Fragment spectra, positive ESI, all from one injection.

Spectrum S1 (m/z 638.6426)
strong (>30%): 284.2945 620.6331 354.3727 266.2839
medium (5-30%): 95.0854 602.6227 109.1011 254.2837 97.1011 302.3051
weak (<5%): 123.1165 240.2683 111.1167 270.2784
Probably Cer 41:0;O2, C41H83NO3, as [M+H]+. (p = 0.81). It comes off at 3955 s.
Fragment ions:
- 620.6331: C41H82NO2+ (loss of H2O)
- 602.6227: C41H80NO+ (loss of 2 H2O)
- 354.3727: C23H48NO+
- 302.3051: C18H40NO2+
- 284.2945: C18H38NO+
- 266.2839: C18H36N+
- 254.2837: C17H36N+
- 123.1165: C9H15+
- 109.1011: C8H13+
- 97.1011: C7H13+
- 95.0854: C7H11+

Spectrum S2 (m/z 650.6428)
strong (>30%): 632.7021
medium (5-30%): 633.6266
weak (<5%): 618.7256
Composition C42H84NO3+; not identified further. This scan alone may not settle the call. Much of the strong signal is not assigned to this ion. It comes off at 3965 s.

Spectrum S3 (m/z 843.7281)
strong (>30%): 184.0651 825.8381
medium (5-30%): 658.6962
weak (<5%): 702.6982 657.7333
Tentatively the lipid SM 44:1;O2 (C49H100N2O6P, [M]+). This scan alone may not settle the call. (p = 0.62). It comes off at 3944 s.

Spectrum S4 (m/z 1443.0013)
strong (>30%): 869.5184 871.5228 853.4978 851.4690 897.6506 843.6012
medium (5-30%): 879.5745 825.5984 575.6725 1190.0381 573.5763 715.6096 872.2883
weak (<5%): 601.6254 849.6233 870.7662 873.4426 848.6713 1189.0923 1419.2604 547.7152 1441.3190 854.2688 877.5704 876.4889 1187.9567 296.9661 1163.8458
Best ion formula, uncertain: C79H146NO17P2+. Much of the strong signal is not assigned to this ion. It comes off at 3947 s.

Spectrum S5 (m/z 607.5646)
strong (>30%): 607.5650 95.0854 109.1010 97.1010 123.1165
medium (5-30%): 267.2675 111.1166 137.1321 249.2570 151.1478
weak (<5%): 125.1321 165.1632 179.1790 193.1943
Composition C39H75O4+; not identified further. Likely class: Glycerolipids. (p = 1.00). It comes off at 3942 s.
Fragment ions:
- 607.5650: precursor
- 267.2675: C18H35O+
- 249.2570: C18H33+
- 165.1632: C12H21+
- 151.1478: C11H19+
- 137.1321: C10H17+
- 125.1321: C9H17+
- 123.1165: C9H15+
- 111.1166: C8H15+
- 109.1010: C8H13+
- 97.1010: C7H13+
- 95.0854: C7H11+

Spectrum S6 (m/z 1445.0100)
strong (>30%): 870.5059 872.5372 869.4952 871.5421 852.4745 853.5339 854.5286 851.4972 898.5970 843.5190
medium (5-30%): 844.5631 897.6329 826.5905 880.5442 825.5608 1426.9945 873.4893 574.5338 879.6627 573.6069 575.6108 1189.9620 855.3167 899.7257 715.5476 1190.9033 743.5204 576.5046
Best ion formula, uncertain: C79H146NO17P2+. The selected precursor is its M+2 isotope peak. It comes off at 3954 s.

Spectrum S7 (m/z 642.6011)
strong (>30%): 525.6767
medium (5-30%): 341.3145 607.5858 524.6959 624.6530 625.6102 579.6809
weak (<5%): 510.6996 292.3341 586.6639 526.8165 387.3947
Best ion formula, uncertain: C39H80NO5+. Much of the strong signal is not assigned to this ion. It comes off at 3943 s.

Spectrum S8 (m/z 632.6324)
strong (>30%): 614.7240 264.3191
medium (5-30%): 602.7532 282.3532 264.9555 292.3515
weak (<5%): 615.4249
Composition C42H82NO2+; not identified further. This scan alone may not settle the call. Much of the strong signal is not assigned to this ion. It comes off at 3965 s.

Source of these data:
Organism or sample type: Homo sapiens
Acquired on: LTQ Orbitrap Velos
Preparation in this study: MPLEx chloroform/methanol extraction; lipid (organic) phase analysed by LC-MS/MS on LTQ Orbitrap Velos, positive mode, HSS T3 column.
Study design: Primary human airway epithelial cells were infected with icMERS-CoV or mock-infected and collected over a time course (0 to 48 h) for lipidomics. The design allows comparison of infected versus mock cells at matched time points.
Method: lipidomics, positive mode, LTQ Orbitrap Velos, HSS T3 column
Extract: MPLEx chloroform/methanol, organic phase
Material: primary human airway epithelial cells
Treatment: mock infection
Time: 36 h
Study: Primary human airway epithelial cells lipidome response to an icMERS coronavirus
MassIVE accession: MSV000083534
